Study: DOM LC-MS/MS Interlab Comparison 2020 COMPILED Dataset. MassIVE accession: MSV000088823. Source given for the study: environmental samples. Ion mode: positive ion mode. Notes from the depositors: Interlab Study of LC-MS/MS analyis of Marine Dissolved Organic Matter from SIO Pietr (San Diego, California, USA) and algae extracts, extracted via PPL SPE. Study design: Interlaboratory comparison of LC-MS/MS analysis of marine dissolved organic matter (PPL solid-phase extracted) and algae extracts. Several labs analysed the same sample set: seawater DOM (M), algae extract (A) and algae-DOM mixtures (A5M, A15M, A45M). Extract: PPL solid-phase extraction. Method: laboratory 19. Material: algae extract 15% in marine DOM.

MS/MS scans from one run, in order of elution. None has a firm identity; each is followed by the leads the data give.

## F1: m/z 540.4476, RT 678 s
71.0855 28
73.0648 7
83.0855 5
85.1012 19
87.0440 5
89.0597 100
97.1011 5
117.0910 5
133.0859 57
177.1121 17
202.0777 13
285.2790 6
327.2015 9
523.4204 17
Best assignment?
Tentatively CCCCCCCCCCCCCCOCCOCCOCCOCCOCCOCCOCCO or a related isomer (C28H58O8, [M+NH4]+). (p = 0.51).
Chance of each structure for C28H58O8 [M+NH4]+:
- CCCCCCCCCCCCCCOCCOCCOCCOCCOCCOCCOCCO (0.51)
- other (0.49)
Fragment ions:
- 71.0855 C5H11+
- 73.0648 C4H9O+
- 83.0855 C6H11+
- 85.1012 C6H13+
- 87.0440 C4H7O2+
- 97.1011 C7H13+
- 117.0910 C6H13O2+
- 285.2790 C18H37O2+
- 327.2015 C14H31O8+
- 523.4204 C28H59O8+ (loss of NH3)

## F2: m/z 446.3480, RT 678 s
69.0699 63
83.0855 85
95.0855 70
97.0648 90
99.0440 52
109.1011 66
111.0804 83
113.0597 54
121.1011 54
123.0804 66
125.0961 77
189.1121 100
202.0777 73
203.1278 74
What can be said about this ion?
Tentative composition C24H48NO6+. (p = 0.72).
Fragment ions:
- 69.0699 C5H9+
- 83.0855 C6H11+
- 95.0855 C7H11+
- 97.0648 C6H9O+
- 99.0440 C5H7O2+
- 109.1011 C8H13+
- 111.0804 C7H11O+
- 113.0597 C6H9O2+
- 125.0961 C8H13O+
- 189.1121 C9H17O4+
- 203.1278 C10H19O4+

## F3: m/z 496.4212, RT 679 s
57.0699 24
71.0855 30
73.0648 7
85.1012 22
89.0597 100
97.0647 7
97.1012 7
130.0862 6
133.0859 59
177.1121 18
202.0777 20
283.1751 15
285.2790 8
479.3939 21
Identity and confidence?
Tentatively 3,6,9,12,15,18-Hexaoxadotriacontan-1-ol, CCCCCCCCCCCCCCOCCOCCOCCOCCOCCOCCO or a related isomer (C26H54O7, [M+NH4]+). Likely class: Organooxygen compounds. (p = 0.56).
Chance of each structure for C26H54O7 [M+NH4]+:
- 3,6,9,12,15,18-Hexaoxadotriacontan-1-ol, CCCCCCCCCCCCCCOCCOCCOCCOCCOCCOCCO (0.56)
- other (0.44)
Fragment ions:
- 57.0699 C4H9+
- 71.0855 C5H11+
- 73.0648 C4H9O+
- 85.1012 C6H13+
- 97.0647 C6H9O+
- 97.1012 C7H13+
- 283.1751 C12H27O7+
- 479.3939 C26H55O7+ (loss of NH3)

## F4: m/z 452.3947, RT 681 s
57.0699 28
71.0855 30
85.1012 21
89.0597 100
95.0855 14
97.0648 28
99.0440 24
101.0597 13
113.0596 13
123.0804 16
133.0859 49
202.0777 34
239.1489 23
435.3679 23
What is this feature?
Tentative composition C24H54NO6+. (p = 0.57).
Chance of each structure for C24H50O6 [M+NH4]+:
- CCCCCCCCCCCCCCOCCOCCOCCOCCOCCO (0.33)
- other (0.67)
Fragment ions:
- 57.0699 C4H9+
- 71.0855 C5H11+
- 85.1012 C6H13+
- 95.0855 C7H11+
- 97.0648 C6H9O+
- 99.0440 C5H7O2+
- 101.0597 C5H9O2+
- 113.0596 C6H9O2+
- 239.1489 C10H23O6+
- 435.3679 C24H51O6+ (loss of NH3)

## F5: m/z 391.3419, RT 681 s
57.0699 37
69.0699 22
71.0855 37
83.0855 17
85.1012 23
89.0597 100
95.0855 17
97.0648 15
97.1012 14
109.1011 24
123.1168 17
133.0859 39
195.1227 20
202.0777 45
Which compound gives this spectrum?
Likely formula C22H46O5 ([M+H]+, ion C22H47O5+). (p = 0.89).
Chance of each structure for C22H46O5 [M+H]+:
- 2-[2-[2-(2-tetradecoxyethoxy)ethoxy]ethoxy]ethanol, CCCCCCCCCCCCCCOCCOCCOCCOCCO (0.57)
- other (0.43)
Fragment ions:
- 57.0699 C4H9+
- 69.0699 C5H9+
- 71.0855 C5H11+
- 83.0855 C6H11+
- 85.1012 C6H13+
- 95.0855 C7H11+
- 97.0648 C6H9O+
- 97.1012 C7H13+
- 109.1011 C8H13+
- 123.1168 C9H15+
- 195.1227 C8H19O5+

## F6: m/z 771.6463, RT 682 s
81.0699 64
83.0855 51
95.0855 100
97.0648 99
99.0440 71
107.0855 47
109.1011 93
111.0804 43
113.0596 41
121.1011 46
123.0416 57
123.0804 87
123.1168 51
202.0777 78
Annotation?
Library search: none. Formula: undetermined. Small ions: 123.1168 C9H15+, 113.0596 C6H9O2+, 111.0804 C7H11O+, 109.1011 C8H13+, 107.0855 C8H11+, 99.0440 C5H7O2+, 97.0648 C6H9O+, 95.0855 C7H11+, 83.0855 C6H11+, 81.0699 C6H9+.

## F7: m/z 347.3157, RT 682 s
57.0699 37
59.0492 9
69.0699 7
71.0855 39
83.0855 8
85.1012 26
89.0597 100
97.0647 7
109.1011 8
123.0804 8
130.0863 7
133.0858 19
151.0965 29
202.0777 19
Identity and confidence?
Tentatively 2-[2-(2-tetradecoxyethoxy)ethoxy]ethanol, CCCCCCCCCCCCCCOCCOCCOCCO or a related isomer (C20H42O4, [M+H]+). (p = 0.51).
Chance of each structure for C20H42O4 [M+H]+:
- 2-[2-(2-tetradecoxyethoxy)ethoxy]ethanol, CCCCCCCCCCCCCCOCCOCCOCCO (0.47)
- other (0.53)
Fragment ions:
- 57.0699 C4H9+
- 59.0492 C3H7O+
- 69.0699 C5H9+
- 71.0855 C5H11+
- 83.0855 C6H11+
- 85.1012 C6H13+
- 97.0647 C6H9O+
- 109.1011 C8H13+
- 151.0965 C6H15O4+

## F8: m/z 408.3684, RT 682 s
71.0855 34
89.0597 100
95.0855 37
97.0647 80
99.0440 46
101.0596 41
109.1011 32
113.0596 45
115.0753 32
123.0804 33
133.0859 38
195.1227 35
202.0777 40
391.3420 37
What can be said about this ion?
Tentatively 2-[2-[2-(2-tetradecoxyethoxy)ethoxy]ethoxy]ethanol, CCCCCCCCCCCCCCOCCOCCOCCOCCO or a related isomer (C22H46O5, [M+NH4]+). (p = 0.51).
Chance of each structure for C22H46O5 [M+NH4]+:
- 2-[2-[2-(2-tetradecoxyethoxy)ethoxy]ethoxy]ethanol, CCCCCCCCCCCCCCOCCOCCOCCOCCO (0.42)
- other (0.58)
Fragment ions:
- 71.0855 C5H11+
- 95.0855 C7H11+
- 97.0647 C6H9O+
- 99.0440 C5H7O2+
- 101.0596 C5H9O2+
- 109.1011 C8H13+
- 113.0596 C6H9O2+
- 115.0753 C6H11O2+
- 195.1227 C8H19O5+
- 391.3420 C22H47O5+ (loss of NH3)

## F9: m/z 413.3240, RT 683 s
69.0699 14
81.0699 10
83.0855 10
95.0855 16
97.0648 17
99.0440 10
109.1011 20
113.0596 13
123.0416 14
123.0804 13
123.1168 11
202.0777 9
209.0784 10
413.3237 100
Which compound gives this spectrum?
Tentatively 2-[2-[2-(2-tetradecoxyethoxy)ethoxy]ethoxy]ethanol, CCCCCCCCCCCCCCOCCOCCOCCOCCO or a related isomer (C22H46O5, [M+Na]+). This ion alone may not settle the call. (p = 0.59).
Fragment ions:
- 69.0699 C5H9+
- 81.0699 C6H9+
- 83.0855 C6H11+
- 95.0855 C7H11+
- 97.0648 C6H9O+
- 99.0440 C5H7O2+
- 109.1011 C8H13+
- 113.0596 C6H9O2+
- 123.1168 C9H15+
- 413.3237 C22H46NaO5+ precursor

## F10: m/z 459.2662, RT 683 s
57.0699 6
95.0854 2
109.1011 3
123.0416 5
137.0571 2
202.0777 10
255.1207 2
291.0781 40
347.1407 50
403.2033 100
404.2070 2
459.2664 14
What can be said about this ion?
Tentative composition C27H40O4P+. (p = 0.54).
Fragment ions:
- 57.0699 C4H9+
- 291.0781 C15H16O4P+
- 347.1407 C19H24O4P+
- 403.2033 C23H32O4P+ (loss of C4H8)
- 459.2664 C27H40O4P+ precursor

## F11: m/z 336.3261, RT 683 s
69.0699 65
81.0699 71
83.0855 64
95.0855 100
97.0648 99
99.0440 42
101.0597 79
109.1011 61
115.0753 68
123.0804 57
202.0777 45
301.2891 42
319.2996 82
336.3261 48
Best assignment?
Likely formula C22H41NO ([M+H]+, ion C22H42NO+). (p = 0.70).
Fragment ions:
- 69.0699 C5H9+
- 81.0699 C6H9+
- 83.0855 C6H11+
- 95.0855 C7H11+
- 97.0648 C6H9O+
- 109.1011 C8H13+
- 301.2891 C22H37+ (loss of H2O + NH3)
- 319.2996 C22H39O+ (loss of NH3)
- 336.3261 C22H42NO+ precursor

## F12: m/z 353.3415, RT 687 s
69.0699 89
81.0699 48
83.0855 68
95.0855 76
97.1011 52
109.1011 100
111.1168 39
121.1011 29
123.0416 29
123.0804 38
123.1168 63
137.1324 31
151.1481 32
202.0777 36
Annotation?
Likely formula C23H44O2 ([M+H]+, ion C23H45O2+). (p = 0.84).
Fragment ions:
- 69.0699 C5H9+
- 81.0699 C6H9+
- 83.0855 C6H11+
- 95.0855 C7H11+
- 97.1011 C7H13+
- 109.1011 C8H13+
- 111.1168 C8H15+
- 123.1168 C9H15+
- 137.1324 C10H17+
- 151.1481 C11H19+

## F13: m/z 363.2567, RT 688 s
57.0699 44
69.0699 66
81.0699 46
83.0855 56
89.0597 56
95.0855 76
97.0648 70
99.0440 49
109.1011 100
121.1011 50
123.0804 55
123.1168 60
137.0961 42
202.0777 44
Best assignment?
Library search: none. Tentative formulas, best first: C19H39O4S+, score 0.29. Small ions: 137.0961 C9H13O+, 123.1168 C9H15+, 109.1011 C8H13+, 99.0440 C5H7O2+, 97.0648 C6H9O+, 95.0855 C7H11+, 89.0597 C4H9O2+, 83.0855 C6H11+, 81.0699 C6H9+, 69.0699 C5H9+, 57.0699 C4H9+. Commonly read as 89.0597 (polyethylene glycol unit), though other structures fit.

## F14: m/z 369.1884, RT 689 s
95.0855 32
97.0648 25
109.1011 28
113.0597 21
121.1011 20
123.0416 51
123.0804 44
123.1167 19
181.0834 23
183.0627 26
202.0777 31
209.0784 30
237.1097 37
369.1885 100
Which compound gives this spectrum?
Likely formula C17H30O7 ([M+Na]+, ion C17H30NaO7+). This scan alone may not settle the call. (p = 0.76).
Fragment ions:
- 95.0855 C7H11+
- 97.0648 C6H9O+
- 109.1011 C8H13+
- 113.0597 C6H9O2+
- 123.0416 C5H8NaO2+
- 123.1167 C9H15+
- 181.0834 C8H14NaO3+
- 183.0627 C7H12NaO4+
- 209.0784 C9H14NaO4+
- 237.1097 C11H18NaO4+
- 369.1885 C17H30NaO7+ precursor

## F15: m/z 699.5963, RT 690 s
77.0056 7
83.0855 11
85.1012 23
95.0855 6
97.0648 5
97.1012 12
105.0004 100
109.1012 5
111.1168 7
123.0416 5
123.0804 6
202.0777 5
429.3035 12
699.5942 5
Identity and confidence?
Tentative composition C42H83O5S+. (p = 0.58).
Chance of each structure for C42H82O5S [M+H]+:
- octadecyl 3-(3-octadecoxy-3-oxopropyl)sulfinylpropanoate, CCCCCCCCCCCCCCCCCCOC(=O)CCS(=O)CCC(=O)OCCCCCCCCCCCCCCCCCC (0.23)
- CC(C)CCCCCCCCCCCCCCCOC(=O)CC[S+]([O-])CCC(=O)OCCCCCCCCCCCCCCCC(C)C (in silico) (0.03)
- other (0.74)
Fragment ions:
- 77.0056 C2H5OS+
- 83.0855 C6H11+
- 85.1012 C6H13+
- 95.0855 C7H11+
- 97.0648 C6H9O+
- 97.1012 C7H13+
- 105.0004 C3H5O2S+
- 109.1012 C8H13+
- 111.1168 C8H15+
- 429.3035 C24H45O4S+
- 699.5942 C42H83O5S+ precursor

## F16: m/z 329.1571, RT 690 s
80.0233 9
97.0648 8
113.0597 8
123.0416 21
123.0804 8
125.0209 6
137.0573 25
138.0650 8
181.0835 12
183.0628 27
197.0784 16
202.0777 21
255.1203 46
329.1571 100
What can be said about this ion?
Likely formula C14H26O7 ([M+Na]+, ion C14H26NaO7+). (p = 0.81).
Fragment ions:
- 97.0648 C6H9O+
- 113.0597 C6H9O2+
- 123.0416 C5H8NaO2+
- 125.0209 C4H6NaO3+
- 137.0573 C6H10NaO2+
- 181.0835 C8H14NaO3+
- 183.0628 C7H12NaO4+
- 197.0784 C8H14NaO4+
- 255.1203 C11H20NaO5+ (loss of C3H6O2)
- 329.1571 C14H26NaO7+ precursor

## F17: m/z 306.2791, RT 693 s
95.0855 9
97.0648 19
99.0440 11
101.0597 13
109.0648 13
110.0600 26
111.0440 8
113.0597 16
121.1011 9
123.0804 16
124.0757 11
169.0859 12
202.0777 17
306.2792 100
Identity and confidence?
Likely 4-(tetradecylamino)phenol, CCCCCCCCCCCCCCNc1ccc(O)cc1 or a close isomer (C20H35NO, [M+H]+). (p = 0.78).
Chance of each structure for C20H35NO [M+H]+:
- 4-(tetradecylamino)phenol, CCCCCCCCCCCCCCNc1ccc(O)cc1 (0.20)
- 4-(12-methyltridecylamino)phenol, CC(C)CCCCCCCCCCCNc1ccc(O)cc1 (0.05)
- CCCCCCCCCCCCCNc1ccc(OC)cc1 (0.03)
- other (0.72)
Fragment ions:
- 95.0855 C7H11+
- 97.0648 C6H9O+
- 109.0648 C7H9O+
- 110.0600 C6H8NO+
- 124.0757 C7H10NO+
- 306.2792 C20H36NO+ precursor

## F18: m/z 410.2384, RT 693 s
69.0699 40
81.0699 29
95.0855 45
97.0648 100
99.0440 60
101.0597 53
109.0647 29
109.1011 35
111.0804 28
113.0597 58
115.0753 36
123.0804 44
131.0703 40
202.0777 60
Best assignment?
Likely formula C18H32O9 ([M+NH4]+, ion C18H36NO9+). (p = 0.89).
Fragment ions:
- 69.0699 C5H9+
- 81.0699 C6H9+
- 95.0855 C7H11+
- 97.0648 C6H9O+
- 99.0440 C5H7O2+
- 101.0597 C5H9O2+
- 109.0647 C7H9O+
- 109.1011 C8H13+
- 111.0804 C7H11O+
- 113.0597 C6H9O2+
- 115.0753 C6H11O2+
- 131.0703 C6H11O3+

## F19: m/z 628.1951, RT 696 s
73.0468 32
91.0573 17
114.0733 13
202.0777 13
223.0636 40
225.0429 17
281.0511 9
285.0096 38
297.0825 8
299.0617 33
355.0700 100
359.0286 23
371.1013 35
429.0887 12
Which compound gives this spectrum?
Reads as siloxane background ion. (p = 0.95)

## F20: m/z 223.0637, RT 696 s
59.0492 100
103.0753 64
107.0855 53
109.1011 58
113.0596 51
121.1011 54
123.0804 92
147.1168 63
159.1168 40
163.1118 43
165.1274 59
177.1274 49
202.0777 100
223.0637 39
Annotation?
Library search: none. Formula: undetermined. Small ions: 113.0596 C6H9O2+, 107.0855 C8H11+, 103.0753 C5H11O2+, 59.0492 C3H7O+.

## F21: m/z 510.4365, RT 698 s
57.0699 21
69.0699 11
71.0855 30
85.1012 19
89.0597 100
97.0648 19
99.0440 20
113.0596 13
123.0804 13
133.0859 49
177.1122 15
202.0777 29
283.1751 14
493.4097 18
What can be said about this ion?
Tentative composition C27H60NO7+. (p = 0.56).
Chance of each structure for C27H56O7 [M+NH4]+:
- CCCCCCCCCCCCCCCOCCOCCOCCOCCOCCOCCO (0.50)
- other (0.50)
Fragment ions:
- 57.0699 C4H9+
- 69.0699 C5H9+
- 71.0855 C5H11+
- 85.1012 C6H13+
- 97.0648 C6H9O+
- 99.0440 C5H7O2+
- 113.0596 C6H9O2+
- 283.1751 C12H27O7+
- 493.4097 C27H57O7+ (loss of NH3)

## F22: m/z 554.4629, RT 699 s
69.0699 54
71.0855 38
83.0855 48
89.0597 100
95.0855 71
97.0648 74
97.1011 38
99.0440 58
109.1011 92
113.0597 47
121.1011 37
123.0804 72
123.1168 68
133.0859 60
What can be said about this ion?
Tentative composition C29H64NO8+. This spectrum alone may not be enough to confirm it. (p = 0.70).
Chance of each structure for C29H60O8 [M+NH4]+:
- CCCCCCCCCCOCC(C)OCC(C)OCC(C)OCC(C)OCC(C)OCCOCCO (in silico) (0.14)
- other (0.86)
Fragment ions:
- 69.0699 C5H9+
- 71.0855 C5H11+
- 83.0855 C6H11+
- 95.0855 C7H11+
- 97.0648 C6H9O+
- 97.1011 C7H13+
- 99.0440 C5H7O2+
- 109.1011 C8H13+
- 113.0597 C6H9O2+
- 123.1168 C9H15+

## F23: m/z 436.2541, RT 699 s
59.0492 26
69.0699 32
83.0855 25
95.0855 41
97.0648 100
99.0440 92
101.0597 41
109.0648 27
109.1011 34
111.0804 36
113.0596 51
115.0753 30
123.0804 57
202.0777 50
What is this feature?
Likely formula C20H34O9 ([M+NH4]+, ion C20H38NO9+). (p = 0.84).
Fragment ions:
- 59.0492 C3H7O+
- 69.0699 C5H9+
- 83.0855 C6H11+
- 95.0855 C7H11+
- 97.0648 C6H9O+
- 99.0440 C5H7O2+
- 101.0597 C5H9O2+
- 109.0648 C7H9O+
- 109.1011 C8H13+
- 111.0804 C7H11O+
- 113.0596 C6H9O2+
- 115.0753 C6H11O2+

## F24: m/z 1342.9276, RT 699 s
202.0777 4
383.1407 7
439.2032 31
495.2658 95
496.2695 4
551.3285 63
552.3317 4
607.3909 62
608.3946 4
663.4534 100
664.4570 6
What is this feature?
Composition C84H130NO8P2+; not identified further. This ion alone may not settle the call. Some main peaks are unassigned, so the spectrum may be mixed.

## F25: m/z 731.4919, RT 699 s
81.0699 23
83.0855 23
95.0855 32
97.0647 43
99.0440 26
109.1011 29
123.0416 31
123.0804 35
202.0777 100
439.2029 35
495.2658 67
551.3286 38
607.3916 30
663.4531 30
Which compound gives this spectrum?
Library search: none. Formula: undetermined. Small ions: 109.1011 C8H13+, 99.0440 C5H7O2+, 97.0647 C6H9O+, 95.0855 C7H11+, 83.0855 C6H11+, 81.0699 C6H9+.

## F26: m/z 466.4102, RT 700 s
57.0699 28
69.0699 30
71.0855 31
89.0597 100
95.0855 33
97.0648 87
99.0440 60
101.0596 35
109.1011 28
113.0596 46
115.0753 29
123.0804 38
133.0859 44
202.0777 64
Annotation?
Likely formula C25H52O6 ([M+NH4]+, ion C25H56NO6+). This scan alone may not settle the call. (p = 0.87).
Chance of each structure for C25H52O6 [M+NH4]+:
- CCCCCCCCCCCCCCCOCCOCCOCCOCCOCCO (0.10)
- CCCCCCCCCCCCCOCC(C)OCC(C)OCCOCCOCCO (0.04)
- other (0.86)
Fragment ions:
- 57.0699 C4H9+
- 69.0699 C5H9+
- 71.0855 C5H11+
- 95.0855 C7H11+
- 97.0648 C6H9O+
- 99.0440 C5H7O2+
- 101.0596 C5H9O2+
- 109.1011 C8H13+
- 113.0596 C6H9O2+
- 115.0753 C6H11O2+

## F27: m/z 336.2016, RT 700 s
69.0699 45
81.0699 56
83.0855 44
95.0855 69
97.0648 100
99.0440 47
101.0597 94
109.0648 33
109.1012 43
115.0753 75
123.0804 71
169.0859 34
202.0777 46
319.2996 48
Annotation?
Tentative composition C15H30NO7+. (p = 0.57).
Fragment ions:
- 69.0699 C5H9+
- 81.0699 C6H9+
- 83.0855 C6H11+
- 95.0855 C7H11+
- 97.0648 C6H9O+
- 99.0440 C5H7O2+
- 101.0597 C5H9O2+
- 109.0648 C7H9O+
- 109.1012 C8H13+
- 115.0753 C6H11O2+
- 169.0859 C9H13O3+

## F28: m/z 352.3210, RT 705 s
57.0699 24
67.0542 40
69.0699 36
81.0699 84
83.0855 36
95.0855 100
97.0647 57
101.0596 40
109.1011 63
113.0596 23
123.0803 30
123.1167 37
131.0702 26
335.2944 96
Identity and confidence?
Likely formula C22H38O2 ([M+NH4]+, ion C22H42NO2+). (p = 0.87).
Fragment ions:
- 57.0699 C4H9+
- 67.0542 C5H7+
- 69.0699 C5H9+
- 81.0699 C6H9+
- 83.0855 C6H11+
- 95.0855 C7H11+
- 97.0647 C6H9O+
- 101.0596 C5H9O2+
- 109.1011 C8H13+
- 113.0596 C6H9O2+
- 123.1167 C9H15+
- 335.2944 C22H39O2+ (loss of NH3)

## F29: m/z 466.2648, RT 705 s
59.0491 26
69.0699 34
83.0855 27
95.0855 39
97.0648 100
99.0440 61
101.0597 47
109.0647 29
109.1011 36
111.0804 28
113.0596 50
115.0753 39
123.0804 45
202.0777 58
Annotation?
Likely formula C21H36O10 ([M+NH4]+, ion C21H40NO10+). (p = 0.88).
Fragment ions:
- 59.0491 C3H7O+
- 69.0699 C5H9+
- 83.0855 C6H11+
- 95.0855 C7H11+
- 97.0648 C6H9O+
- 99.0440 C5H7O2+
- 101.0597 C5H9O2+
- 109.0647 C7H9O+
- 109.1011 C8H13+
- 111.0804 C7H11O+
- 113.0596 C6H9O2+
- 115.0753 C6H11O2+
